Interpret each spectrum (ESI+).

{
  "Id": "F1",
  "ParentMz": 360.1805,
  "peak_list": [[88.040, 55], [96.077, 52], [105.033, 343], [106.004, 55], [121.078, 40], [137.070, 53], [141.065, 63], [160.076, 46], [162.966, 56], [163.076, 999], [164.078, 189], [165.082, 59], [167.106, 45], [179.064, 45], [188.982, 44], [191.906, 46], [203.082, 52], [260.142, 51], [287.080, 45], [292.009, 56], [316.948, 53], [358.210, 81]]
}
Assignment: Ion formula C20H26NO5+; adduct and structure open. A better scan would help confirm this. Confidence 0.97. Retention 2.1 min.
Assigned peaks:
- 88.040 = C3H6NO2+
- 105.033 = C7H5O+
- 160.076 = C10H10NO+
- 163.076 = C10H11O2+ loss of C10H15NO3
- 167.106 = C10H15O2+ loss of C10H11NO3

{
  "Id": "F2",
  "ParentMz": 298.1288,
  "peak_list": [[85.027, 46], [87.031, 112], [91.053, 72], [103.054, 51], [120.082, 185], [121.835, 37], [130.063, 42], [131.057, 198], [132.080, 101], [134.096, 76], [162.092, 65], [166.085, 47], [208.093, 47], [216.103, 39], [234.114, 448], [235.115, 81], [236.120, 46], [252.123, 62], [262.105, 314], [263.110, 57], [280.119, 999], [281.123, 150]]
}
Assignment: Ion formula C14H20NO6+; adduct and structure open. A better scan would help confirm this. Retention 2.1 min.

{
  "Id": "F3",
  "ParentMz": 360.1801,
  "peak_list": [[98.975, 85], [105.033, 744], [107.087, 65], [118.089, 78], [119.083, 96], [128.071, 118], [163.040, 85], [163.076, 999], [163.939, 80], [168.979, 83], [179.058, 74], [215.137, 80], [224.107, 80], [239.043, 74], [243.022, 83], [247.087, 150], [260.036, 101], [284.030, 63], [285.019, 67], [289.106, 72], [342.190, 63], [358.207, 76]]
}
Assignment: Ion formula C20H26NO5+; adduct and structure open. A better scan would help confirm this. Confidence 0.96. Retention 2.1 min.
Assigned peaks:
- 105.033 = C7H5O+
- 128.071 = C6H10NO2+
- 163.076 = C10H11O2+ loss of C10H15NO3
- 224.107 = C15H14NO+ loss of C5H12O4

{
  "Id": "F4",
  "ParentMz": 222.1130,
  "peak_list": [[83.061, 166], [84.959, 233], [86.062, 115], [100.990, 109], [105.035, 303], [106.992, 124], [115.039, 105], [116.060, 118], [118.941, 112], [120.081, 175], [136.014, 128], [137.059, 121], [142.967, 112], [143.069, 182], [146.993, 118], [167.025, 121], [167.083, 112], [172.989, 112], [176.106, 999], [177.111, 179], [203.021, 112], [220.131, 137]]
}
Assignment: Ion formula probably C12H16NO3+. Much of the strong signal is not assigned to this ion. Retention 2.1 min.

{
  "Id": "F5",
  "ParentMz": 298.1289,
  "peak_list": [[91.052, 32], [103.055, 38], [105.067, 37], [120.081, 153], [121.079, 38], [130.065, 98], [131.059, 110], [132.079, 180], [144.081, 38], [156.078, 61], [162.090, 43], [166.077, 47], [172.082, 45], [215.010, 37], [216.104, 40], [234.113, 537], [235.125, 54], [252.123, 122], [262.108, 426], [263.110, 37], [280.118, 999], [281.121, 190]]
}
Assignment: C14H20NO6+; most likely C14H19NO6 as [M+H]+. No structure assigned. Retention 2.2 min.

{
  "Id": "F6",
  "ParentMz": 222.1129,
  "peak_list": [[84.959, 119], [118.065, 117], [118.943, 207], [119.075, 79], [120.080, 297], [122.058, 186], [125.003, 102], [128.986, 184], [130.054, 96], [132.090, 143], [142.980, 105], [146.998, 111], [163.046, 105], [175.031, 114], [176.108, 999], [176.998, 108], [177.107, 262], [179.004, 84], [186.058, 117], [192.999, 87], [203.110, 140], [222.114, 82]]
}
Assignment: Ion formula C12H16NO3+; adduct and structure open. A better scan would help confirm this. Much of the strong signal is not assigned to this ion. Retention 2.2 min.

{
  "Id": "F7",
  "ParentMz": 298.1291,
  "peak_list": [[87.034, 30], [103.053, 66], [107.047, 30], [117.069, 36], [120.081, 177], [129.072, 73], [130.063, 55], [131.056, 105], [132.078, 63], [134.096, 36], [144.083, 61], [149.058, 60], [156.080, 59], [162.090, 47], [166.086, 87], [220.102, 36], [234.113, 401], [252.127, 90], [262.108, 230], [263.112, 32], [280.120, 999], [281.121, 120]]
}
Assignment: Ion formula C14H20NO6+; adduct and structure open. A better scan would help confirm this. Retention 2.2 min.

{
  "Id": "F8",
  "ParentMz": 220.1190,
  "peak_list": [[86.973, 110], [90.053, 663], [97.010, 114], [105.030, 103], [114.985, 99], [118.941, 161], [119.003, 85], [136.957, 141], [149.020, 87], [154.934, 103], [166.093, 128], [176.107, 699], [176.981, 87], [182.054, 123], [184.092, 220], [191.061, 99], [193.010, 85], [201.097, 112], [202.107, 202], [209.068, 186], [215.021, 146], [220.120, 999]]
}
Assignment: Losses from the precursor: H2O to 202.107. Retention 2.2 min.

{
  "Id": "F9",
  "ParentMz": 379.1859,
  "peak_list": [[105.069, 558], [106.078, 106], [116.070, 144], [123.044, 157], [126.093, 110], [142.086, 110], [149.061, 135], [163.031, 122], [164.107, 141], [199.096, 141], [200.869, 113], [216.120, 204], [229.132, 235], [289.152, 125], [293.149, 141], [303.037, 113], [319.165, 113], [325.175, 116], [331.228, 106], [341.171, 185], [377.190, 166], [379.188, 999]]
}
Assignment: By mass alone: 164.107 C10H14NO+, 142.086 C7H12NO2+, 123.044 C7H7O2+. Retention 2.2 min.

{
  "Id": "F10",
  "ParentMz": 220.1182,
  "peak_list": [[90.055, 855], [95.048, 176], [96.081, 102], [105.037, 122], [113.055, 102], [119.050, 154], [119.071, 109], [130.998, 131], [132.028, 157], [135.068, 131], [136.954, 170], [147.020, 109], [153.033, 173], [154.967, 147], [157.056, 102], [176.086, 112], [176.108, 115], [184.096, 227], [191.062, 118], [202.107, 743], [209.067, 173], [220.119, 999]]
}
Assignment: C9H18NO5+; most likely C9H17NO5 as [M+H]+. No structure assigned. Retention 2.2 min.

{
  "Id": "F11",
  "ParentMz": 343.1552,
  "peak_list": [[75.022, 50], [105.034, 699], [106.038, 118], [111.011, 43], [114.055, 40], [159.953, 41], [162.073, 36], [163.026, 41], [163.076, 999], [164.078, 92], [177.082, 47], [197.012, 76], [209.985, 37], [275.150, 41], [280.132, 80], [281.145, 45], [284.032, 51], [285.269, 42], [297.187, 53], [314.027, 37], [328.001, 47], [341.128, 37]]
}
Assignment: C20H23O5+; most likely C20H22O5 as [M+H]+. No structure assigned. A better scan would help confirm this. Confidence 0.87. Retention 2.2 min.
Assigned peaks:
- 105.034 = C7H5O+
- 163.076 = C10H11O2+ loss of C10H12O3
Structure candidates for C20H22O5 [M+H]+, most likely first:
- Di(propylene glycol) dibenzoate, CC(COCC(C)OC(=O)c1ccccc1)OC(=O)c1ccccc1: 0.19
- other: 0.81

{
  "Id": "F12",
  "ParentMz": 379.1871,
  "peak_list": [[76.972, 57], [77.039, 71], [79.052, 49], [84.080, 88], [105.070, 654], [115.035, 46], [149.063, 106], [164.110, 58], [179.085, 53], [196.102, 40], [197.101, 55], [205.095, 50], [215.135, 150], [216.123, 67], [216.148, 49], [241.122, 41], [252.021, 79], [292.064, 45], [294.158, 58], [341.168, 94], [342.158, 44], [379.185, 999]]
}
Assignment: By mass alone: 105.070 C8H9+. Retention 2.3 min.

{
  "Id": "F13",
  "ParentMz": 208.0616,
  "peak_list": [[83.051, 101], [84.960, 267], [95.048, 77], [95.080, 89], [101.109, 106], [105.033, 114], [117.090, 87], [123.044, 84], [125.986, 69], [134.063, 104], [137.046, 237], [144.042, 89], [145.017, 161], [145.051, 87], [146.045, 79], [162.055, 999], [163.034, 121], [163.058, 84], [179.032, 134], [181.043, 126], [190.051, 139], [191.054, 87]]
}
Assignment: Losses from the precursor: H2O to 190.051, CH2O2 to 162.055. By mass alone: 123.044 C7H7O2+, 105.033 C7H5O+. Retention 2.3 min.

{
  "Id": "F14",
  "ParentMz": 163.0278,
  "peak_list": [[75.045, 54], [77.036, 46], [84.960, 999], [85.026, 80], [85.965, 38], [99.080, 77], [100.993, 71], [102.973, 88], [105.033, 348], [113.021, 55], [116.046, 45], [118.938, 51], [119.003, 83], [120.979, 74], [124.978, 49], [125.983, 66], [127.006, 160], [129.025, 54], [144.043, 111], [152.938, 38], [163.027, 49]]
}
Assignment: Reads as inorganic or metal-containing ion. Confidence 0.80. Retention 2.3 min.

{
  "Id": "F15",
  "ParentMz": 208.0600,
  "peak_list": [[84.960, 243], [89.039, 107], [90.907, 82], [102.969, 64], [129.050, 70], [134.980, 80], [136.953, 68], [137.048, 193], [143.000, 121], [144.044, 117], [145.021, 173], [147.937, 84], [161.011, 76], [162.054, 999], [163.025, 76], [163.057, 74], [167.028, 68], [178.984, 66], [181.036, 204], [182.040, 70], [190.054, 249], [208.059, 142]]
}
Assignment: Ion formula probably C10H10NO4+. A better scan would help confirm this. Confidence 0.87. Retention 2.3 min.
Assigned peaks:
- 89.039 = C7H5+ loss of C3H5NO4
- 144.044 = C9H6NO+ loss of CH2O2 + H2O
- 162.054 = C9H8NO2+ loss of CH2O2
- 208.059 = precursor

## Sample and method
Species: Homo sapiens
MS platform: maXis
Sample: material: stool; extract: ethanol extraction; recent antibiotic use: <1 month
Data set: CMI - UVA Fecal Metabolomics 10.11.2018
